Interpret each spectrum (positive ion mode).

{"title": 1, "precursor": 379.2838, "z": "1+", "peakList": {"57.070": 4, "71.086": 3, "81.070": [4, "C6H9+"], "95.085": [6, "C7H11+"], "109.101": 3, "111.044": 3, "123.044": [100, "C7H7O2+"], "124.048": 8, "149.060": 4, "163.075": 4, "169.026": 6, "333.278": 3, "361.274": [44, "C23H37O3+ (loss of H2O)"], "362.277": 15}}
Ion formula C23H39O4+; adduct and structure open. A better scan would help confirm this. Confidence 0.98. It comes off at 5.4 min.

{"title": 2, "precursor": 366.3354, "z": "1+", "peakList": {"67.055": [12, "C5H7+"], "69.070": [11, "C5H9+"], "71.086": [19, "C5H11+"], "81.070": [23, "C6H9+"], "88.112": [100, "C5H14N+"], "89.060": 18, "89.115": 7, "95.085": [23, "C7H11+"], "109.101": [11, "C8H13+"], "121.101": 9, "123.117": [7, "C9H15+"], "133.086": 8, "348.332": 7, "366.340": [10, "precursor"]}}
Likely formula C23H43NO2 ([M+H]+, ion C23H44NO2+). Confidence 0.83. It comes off at 5.4 min.
Candidates for C23H43NO2 [M+H]+, with the chance of each: N-pentyl-11-[(2S,3R)-3-pentyloxiran-2-yl]undec-9-enamide, CCCCCNC(=O)CCCCCCCC=CCC1OC1CCCCC, p=23% | other, p=77%

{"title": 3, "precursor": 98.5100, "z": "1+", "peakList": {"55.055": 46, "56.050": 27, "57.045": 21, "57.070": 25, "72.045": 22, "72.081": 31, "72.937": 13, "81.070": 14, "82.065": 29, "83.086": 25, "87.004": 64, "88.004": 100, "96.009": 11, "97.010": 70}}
No confident formula. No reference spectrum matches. It comes off at 5.5 min.

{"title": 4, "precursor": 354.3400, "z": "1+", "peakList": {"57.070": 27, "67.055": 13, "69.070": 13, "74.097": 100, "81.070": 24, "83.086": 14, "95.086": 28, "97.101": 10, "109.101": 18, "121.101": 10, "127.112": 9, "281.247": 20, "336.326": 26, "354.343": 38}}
Low-mass fragments fit 109.101 C8H13+, 97.101 C7H13+, 95.086 C7H11+, 83.086 C6H11+, 81.070 C6H9+, 74.097 C4H12N+, 69.070 C5H9+, 67.055 C5H7+, 57.070 C4H9+. No confident formula. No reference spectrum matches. It comes off at 5.5 min.

{"title": 5, "precursor": 324.2891, "z": "1+", "peakList": {"57.070": [8, "C4H9+"], "62.060": [100, "C2H8NO+"], "67.055": [7, "C5H7+"], "69.070": [7, "C5H9+"], "71.086": [7, "C5H11+"], "81.070": [12, "C6H9+"], "83.086": [8, "C6H11+"], "95.085": [13, "C7H11+"], "97.101": [6, "C7H13+"], "109.101": [7, "C8H13+"], "121.101": 5, "247.242": [6, "C18H31+ (loss of C2H7NO2)"], "265.252": [6, "C18H33O+ (loss of C2H5NO)"], "324.289": [10, "precursor"]}}
Tentatively the lipid NAE 18:2 (C20H37NO2, [M+H]+). Confidence 0.68. It comes off at 5.5 min.

{"title": 6, "precursor": 309.2408, "z": "1+", "peakList": {"67.055": [40, "C5H7+"], "81.070": [52, "C6H9+"], "83.086": [23, "C6H11+"], "93.070": [37, "C7H9+"], "95.085": [45, "C7H11+"], "107.086": [31, "C8H11+"], "109.101": [26, "C8H13+"], "121.101": 84, "135.117": [69, "C10H15+"], "149.133": [24, "C11H17+"], "165.127": [25, "C11H17O+"], "277.215": [78, "C18H29O2+ (loss of CH4O)"], "292.263": 100, "309.242": [28, "precursor"]}}
Ion formula C19H33O3+; adduct and structure open. Confidence 1.00. It comes off at 5.5 min.

{"title": 7, "precursor": 455.3342, "z": "1+", "peakList": {"95.085": [5, "C7H11+"], "98.984": 5, "107.085": [3, "C8H11+"], "109.101": [4, "C8H13+"], "115.037": [44, "C3H8NaO3+"], "121.101": 6, "149.133": [6, "C11H17+"], "155.010": 11, "161.132": [3, "C12H17+"], "175.148": [4, "C13H19+"], "177.164": [12, "C13H21+"], "189.164": [4, "C14H21+"], "203.180": [4, "C15H23+"], "455.335": [100, "precursor"]}}
Likely formula C24H48O6 ([M+Na]+, ion C24H48NaO6+). Confidence 0.74. It comes off at 5.5 min.

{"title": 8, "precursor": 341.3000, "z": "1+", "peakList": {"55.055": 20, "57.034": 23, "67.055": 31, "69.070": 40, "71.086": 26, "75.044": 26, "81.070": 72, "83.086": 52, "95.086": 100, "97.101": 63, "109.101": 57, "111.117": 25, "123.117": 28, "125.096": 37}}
Low-mass fragments fit 123.117 C9H15+, 111.117 C8H15+, 109.101 C8H13+, 97.101 C7H13+, 95.086 C7H11+, 83.086 C6H11+, 81.070 C6H9+, 75.044 C3H7O2+, 71.086 C5H11+, 69.070 C5H9+, 67.055 C5H7+, 57.034 C3H5O+, 55.055 C4H7+. No confident formula. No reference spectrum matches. It comes off at 5.5 min.

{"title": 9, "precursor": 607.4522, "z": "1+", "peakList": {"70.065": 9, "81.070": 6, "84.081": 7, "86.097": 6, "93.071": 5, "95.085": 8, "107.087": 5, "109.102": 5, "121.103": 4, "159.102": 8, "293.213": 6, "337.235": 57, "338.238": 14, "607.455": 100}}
Low-mass fragments fit 109.102 C8H13+, 107.087 C8H11+, 93.071 C7H9+, 86.097 C5H12N+, 84.081 C5H10N+, 81.070 C6H9+, 70.065 C4H8N+. Commonly read as 70.065 (proline immonium), though other structures fit. No confident formula. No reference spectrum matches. It comes off at 5.5 min.

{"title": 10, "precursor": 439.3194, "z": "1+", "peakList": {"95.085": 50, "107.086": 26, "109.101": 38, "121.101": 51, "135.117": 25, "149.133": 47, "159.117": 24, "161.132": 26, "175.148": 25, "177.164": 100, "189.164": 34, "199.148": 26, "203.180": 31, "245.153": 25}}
Low-mass fragments fit 149.133 C11H17+, 135.117 C10H15+, 109.101 C8H13+, 107.086 C8H11+, 95.085 C7H11+. Tentative formulas, best first: C24H43N2O5+ 0.13. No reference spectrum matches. It comes off at 5.5 min.

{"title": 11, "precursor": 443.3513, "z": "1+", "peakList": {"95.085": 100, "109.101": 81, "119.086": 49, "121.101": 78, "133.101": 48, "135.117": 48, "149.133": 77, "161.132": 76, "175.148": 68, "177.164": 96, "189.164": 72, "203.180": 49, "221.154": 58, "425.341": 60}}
Mass differences fit H2O to 425.341. Low-mass fragments fit 149.133 C11H17+, 135.117 C10H15+, 133.101 C10H13+, 119.086 C9H11+, 109.101 C8H13+, 95.085 C7H11+. No confident formula. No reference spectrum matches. It comes off at 5.5 min.

{"title": 12, "precursor": 405.2529, "z": "1+", "peakList": {"81.070": [40, "C6H9+"], "86.096": [37, "C5H12N+"], "95.085": [46, "C7H11+"], "109.101": [34, "C8H13+"], "121.101": 32, "123.044": [82, "C7H7O2+"], "128.107": [39, "C7H14NO+"], "145.134": [88, "C7H17N2O+"], "169.028": 50, "203.121": 40, "349.191": [100, "C22H25N2O2+ (loss of C4H8)"], "389.225": [30, "C25H29N2O2+ (loss of CH4)"], "390.226": 33, "405.254": [59, "precursor"]}}
Likely formula C26H32N2O2 ([M+H]+, ion C26H33N2O2+). A better scan would help confirm this. Confidence 0.77. It comes off at 5.5 min.

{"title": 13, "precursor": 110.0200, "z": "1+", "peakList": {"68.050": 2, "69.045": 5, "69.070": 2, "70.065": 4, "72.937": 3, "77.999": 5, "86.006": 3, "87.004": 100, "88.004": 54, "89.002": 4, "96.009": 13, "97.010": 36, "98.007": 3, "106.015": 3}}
Reads as magnesium adduct ion (MgC2H4N3O+). Confidence 0.91. It comes off at 5.5 min.

{"title": 14, "precursor": 83.0604, "z": "1+", "peakList": {"55.055": 1, "56.050": [100, "C3H6N+ (loss of HCN)"], "57.053": 4, "83.060": [49, "precursor"]}}
Likely formula C4H6N2 ([M+H]+, ion C4H7N2+). Confidence 0.83. It comes off at 5.6 min.
Candidates for C4H6N2 [M+H]+, with the chance of each: Fomepizole, Cc1cn[nH]c1, p=15% | 4-methylimidazole, Cc1cnc[nH]1, p=8% | 1-Methylimidazole, Cn1ccnc1, p=8% | 2-Methylimidazole, Cc1ncc[nH]1, p=4% | other, p=65%

{"title": 15, "precursor": 340.2843, "z": "1+", "peakList": {"60.045": [31, "C2H6NO+"], "69.070": [20, "C5H9+"], "81.070": [19, "C6H9+"], "83.086": [20, "C6H11+"], "95.086": [21, "C7H11+"], "97.101": [18, "C7H13+"], "109.101": [16, "C8H13+"], "111.117": [9, "C8H15+"], "123.117": [9, "C9H15+"], "142.159": [9, "C9H20N+"], "280.263": [16, "C18H34NO+ (loss of C2H4O2)"], "298.273": [33, "C18H36NO2+ (loss of C2H2O)"], "299.277": 9, "340.284": [100, "precursor"]}}
Likely formula C20H37NO3 ([M+H]+, ion C20H38NO3+). Class: Fatty Acyls. Confidence 0.79. It comes off at 5.6 min.

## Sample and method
Organism or sample type: Mus musculus
Instrument: Q Exactive
Study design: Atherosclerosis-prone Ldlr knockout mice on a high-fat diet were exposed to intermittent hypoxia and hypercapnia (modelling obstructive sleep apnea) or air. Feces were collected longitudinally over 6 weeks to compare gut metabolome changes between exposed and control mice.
This injection: genotype: Ldlr knockout; method: RPLC positive mode Q Exactive; time: age 10 weeks; medium: high-fat diet; material: feces; treatment: air (control); health: healthy
Dataset: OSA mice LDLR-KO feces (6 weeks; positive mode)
